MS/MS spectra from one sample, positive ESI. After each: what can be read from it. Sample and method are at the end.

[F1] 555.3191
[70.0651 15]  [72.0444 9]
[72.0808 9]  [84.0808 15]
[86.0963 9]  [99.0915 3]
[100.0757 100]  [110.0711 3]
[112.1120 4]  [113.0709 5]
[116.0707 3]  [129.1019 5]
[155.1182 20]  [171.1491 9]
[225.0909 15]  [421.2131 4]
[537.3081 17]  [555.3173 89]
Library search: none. No confident formula. Losses from the precursor: H2O to 537.3081. Low-mass fragments fit 171.1491 C9H19N2O+, 155.1182 C8H15N2O+, 129.1019 C6H13N2O+, 100.0757 C5H10NO+, 86.0963 C5H12N+, 84.0808 C5H10N+, 72.0808 C4H10N+, 72.0444 C3H6NO+, 70.0651 C4H8N+. Retention time: 216 s.

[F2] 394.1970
[69.0699 6](C5H9+)  [70.0651 5](C4H8N+)
[72.0808 33](C4H10N+)  [84.0807 4](C5H10N+)
[86.0964 100](C5H12N+)  [120.0808 40](C8H10N+)
[182.0808 4]  [185.1649 33](C10H21N2O+)
[213.1596 20](C11H21N2O2+)  [233.1644 13](C14H21N2O+)
[261.1601 4](C15H21N2O2+)  [281.1126 5](C13H17N2O5+)
[394.1948 4](C19H28N3O6+ (precursor))
[M+H]+ of C19H27N3O6; a weak lead is Leu-Asp-Phe, CC(C)CC(N)C(=O)NC(CC(=O)O)C(=O)NC(Cc1ccccc1)C(=O)O or something close to it. Likely class: Carboxylic acids and derivatives. (p = 0.52). Retention time: 216 s.

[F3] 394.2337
[69.0700 6](C5H9+)  [70.0651 4](C4H8N+)
[72.0808 34](C4H10N+)  [84.0808 4](C5H10N+)
[86.0964 100](C5H12N+)  [120.0809 26](C8H10N+)
[136.0757 4](C8H10NO+)  [179.0340 3]
[182.0812 5](C9H12NO3+)  [185.1649 34](C10H21N2O+)
[213.1598 18](C11H21N2O2+)  [233.1647 11](C14H21N2O+)
[261.1594 4]  [281.1134 5](C13H17N2O5+)
[M+H]+ of C20H31N3O5; a weak lead is Leu-Val-Tyr, CC(C)CC(N)C(=O)NC(C(=O)NC(Cc1ccc(O)cc1)C(=O)O)C(C)C or something close to it. Likely class: Polypeptides. (p = 0.52). Retention time: 217 s.
Candidates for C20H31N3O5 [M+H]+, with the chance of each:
  Leu-Val-Tyr, CC(C)CC(N)C(=O)NC(C(=O)NC(Cc1ccc(O)cc1)C(=O)O)C(C)C (41%)
  Ile-Val-Tyr, CCC(C)C(N)C(=O)NC(C(=O)NC(Cc1ccc(O)cc1)C(=O)O)C(C)C (12%)
  none of these (47%)

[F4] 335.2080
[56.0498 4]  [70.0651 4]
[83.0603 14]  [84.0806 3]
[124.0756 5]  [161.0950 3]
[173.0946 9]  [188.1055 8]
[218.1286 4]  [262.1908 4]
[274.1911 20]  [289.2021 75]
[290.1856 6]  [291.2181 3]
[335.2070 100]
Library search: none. Formula candidates: C17H27N4O3+ (100% of fragment height). If right, neutral C17H26N4O3, [M+H]+. Assuming C17H27N4O3+: assigned ions: 291.2181 C16H27N4O+, 290.1856 C16H24N3O2+, 289.2021 C16H25N4O+, 274.1911 C16H24N3O+, 262.1908 C15H24N3O+, 218.1286 C12H16N3O+, 124.0756 C7H10NO+, 84.0806 C5H10N+, 83.0603 C4H7N2+, 70.0651 C4H8N+, 56.0498 C3H6N+. Losses from the precursor: CH2O2 to 289.2021. Retention time: 218 s.

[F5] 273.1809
[55.0544 5](C4H7+)  [69.0699 5](C5H9+)
[70.0649 4](C4H8N+)  [81.0699 7](C6H9+)
[82.0647 4](C5H8N+)  [86.0963 6](C5H12N+)
[100.0757 9](C5H10NO+)  [140.0464 5](C7H8O3+•)
[160.1080 15]  [168.1380 10](C10H18NO+)
[182.1529 4](C11H20NO+)  [199.0609 5]
[210.1488 6](C12H20NO2+)  [214.1435 12](C11H20NO3+)
[219.1489 9](C13H19N2O+)  [237.1607 5]
[255.1699 12](C13H23N2O3+)  [273.1801 100](C13H25N2O4+ (precursor))
Composition C13H25N2O4+; not identified further. A better scan would help confirm this. (p = 0.94). Retention time: 219 s.

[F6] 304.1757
[55.0545 7](C4H7+)  [69.0700 4](C5H9+)
[72.0444 40](C3H6NO+)  [72.0808 41](C4H10N+)
[84.0808 6](C5H10N+)  [86.0964 11](C5H12N+)
[100.0395 4](C4H6NO2+)  [113.0598 13](C6H9O2+)
[118.0499 100](C4H8NO3+)  [130.0654 12](C9H8N+)
[132.0811 22](C9H10N+)  [144.0808 19](C10H10N+)
[146.0600 12](C9H8NO+)  [159.0917 39]
[170.0599 10]  [188.0708 27](C11H10NO2+)
[205.0975 17]  [287.1391 27]
Tentative composition C14H26NO6+. (p = 0.62). Retention time: 220 s.
Candidates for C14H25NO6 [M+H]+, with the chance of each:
  CC(C)(C)OC(=O)CN(CC(=O)O)CC(=O)OC(C)(C)C (22%)
  none of these (78%)

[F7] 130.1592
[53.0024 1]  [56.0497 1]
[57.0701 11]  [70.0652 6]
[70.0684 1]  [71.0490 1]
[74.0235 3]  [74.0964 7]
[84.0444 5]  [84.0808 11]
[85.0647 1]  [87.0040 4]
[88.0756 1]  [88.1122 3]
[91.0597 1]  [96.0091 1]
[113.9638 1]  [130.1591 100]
Composition C8H20N+; not identified further. Retention time: 221 s.

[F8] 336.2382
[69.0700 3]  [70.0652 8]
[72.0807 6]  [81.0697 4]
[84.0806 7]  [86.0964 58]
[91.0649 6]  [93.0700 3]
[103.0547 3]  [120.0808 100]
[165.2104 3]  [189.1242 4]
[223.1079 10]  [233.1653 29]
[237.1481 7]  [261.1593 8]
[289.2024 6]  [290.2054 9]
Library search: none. Formula candidates: C16H34NO6+ (60% of fragment height). Low-mass fragments fit 120.0808 C8H10N+, 86.0964 C5H12N+, 84.0806 C5H10N+, 72.0807 C4H10N+, 70.0652 C4H8N+. Possible markers: 120.0808 (phenylalanine immonium), 86.0964 (leucine or isoleucine immonium). Retention time: 222 s.

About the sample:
Sample origin: Mus musculus
Mass spectrometer: Q Exactive
Study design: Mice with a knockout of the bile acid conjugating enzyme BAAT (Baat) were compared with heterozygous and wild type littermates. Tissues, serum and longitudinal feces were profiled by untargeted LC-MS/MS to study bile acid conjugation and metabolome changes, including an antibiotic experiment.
Material: feces
Genotype: heterozygous Baat knockout
Extract: 70% methanol
Study: BAAT knockout mouse metabolome
Accession: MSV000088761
